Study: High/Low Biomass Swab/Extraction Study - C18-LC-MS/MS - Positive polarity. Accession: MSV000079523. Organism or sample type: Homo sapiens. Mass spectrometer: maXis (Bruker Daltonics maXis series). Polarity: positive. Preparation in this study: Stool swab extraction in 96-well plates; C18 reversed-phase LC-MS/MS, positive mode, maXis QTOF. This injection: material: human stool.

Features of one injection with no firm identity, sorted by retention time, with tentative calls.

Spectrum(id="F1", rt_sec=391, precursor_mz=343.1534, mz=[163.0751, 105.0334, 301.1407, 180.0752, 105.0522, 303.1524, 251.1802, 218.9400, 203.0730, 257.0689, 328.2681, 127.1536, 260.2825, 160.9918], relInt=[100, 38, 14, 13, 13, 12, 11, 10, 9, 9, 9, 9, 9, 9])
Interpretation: Tentatively Di(propylene glycol) dibenzoate, CC(COCC(C)OC(=O)c1ccccc1)OC(=O)c1ccccc1 (C20H22O5, [M+H]+). Likely class: Benzene and substituted derivatives.
Fragment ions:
163.0751: C10H11O2+
105.0334: C7H5O+
Ranked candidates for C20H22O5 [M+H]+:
Di(propylene glycol) dibenzoate, CC(COCC(C)OC(=O)c1ccccc1)OC(=O)c1ccccc1: 0.54
3-(3-benzoyloxypropoxy)propyl benzoate, O=C(OCCCOCCCOC(=O)c1ccccc1)c1ccccc1: 0.07
2-(2-benzoyloxypropoxy)propyl benzoate, CC(COC(=O)c1ccccc1)OCC(C)OC(=O)c1ccccc1: 0.07
not listed: 0.32

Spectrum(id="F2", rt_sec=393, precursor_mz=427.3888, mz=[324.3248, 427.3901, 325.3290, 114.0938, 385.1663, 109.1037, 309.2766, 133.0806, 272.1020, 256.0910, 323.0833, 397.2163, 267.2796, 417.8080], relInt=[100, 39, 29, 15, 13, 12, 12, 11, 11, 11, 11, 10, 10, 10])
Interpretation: Composition C25H51N2O3+; not identified further. This scan alone may not settle the call.

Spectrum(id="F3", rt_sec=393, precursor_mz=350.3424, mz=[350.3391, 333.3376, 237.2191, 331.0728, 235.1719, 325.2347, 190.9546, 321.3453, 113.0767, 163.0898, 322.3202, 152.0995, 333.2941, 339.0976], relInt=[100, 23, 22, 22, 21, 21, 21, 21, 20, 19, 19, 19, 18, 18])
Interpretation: Best ion formula, uncertain: C23H44NO+. This ion alone may not settle the call. Some main peaks are unassigned, so the spectrum may be mixed.
